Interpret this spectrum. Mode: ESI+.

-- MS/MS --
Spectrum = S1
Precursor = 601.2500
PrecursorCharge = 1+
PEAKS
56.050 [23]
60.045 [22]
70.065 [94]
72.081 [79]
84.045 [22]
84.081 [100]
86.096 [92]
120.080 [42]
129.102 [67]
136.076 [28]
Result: By mass alone: 136.076 C8H10NO+, 129.102 C6H13N2O+, 120.080 C8H10N+, 86.096 C5H12N+, 84.081 C5H10N+, 84.045 C4H6NO+, 72.081 C4H10N+, 70.065 C4H8N+. Often a marker: 136.076 (tyrosine immonium), 120.080 (phenylalanine immonium), 86.096 (leucine or isoleucine immonium); isomers are possible. Retention 4.2 min.

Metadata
Sample origin: Mus musculus
Mass spectrometer: Q Exactive
Study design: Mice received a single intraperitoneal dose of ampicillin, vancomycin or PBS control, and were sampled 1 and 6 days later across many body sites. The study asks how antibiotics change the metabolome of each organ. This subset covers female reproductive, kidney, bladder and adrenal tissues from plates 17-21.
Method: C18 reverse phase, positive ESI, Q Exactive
Extract: methanol-water (1:1)
Sex: female
Material: uterine cervix
Data set: ABX 3D Mouse Plates 17-21
Keywords: Antibiotics, mouse models
MassIVE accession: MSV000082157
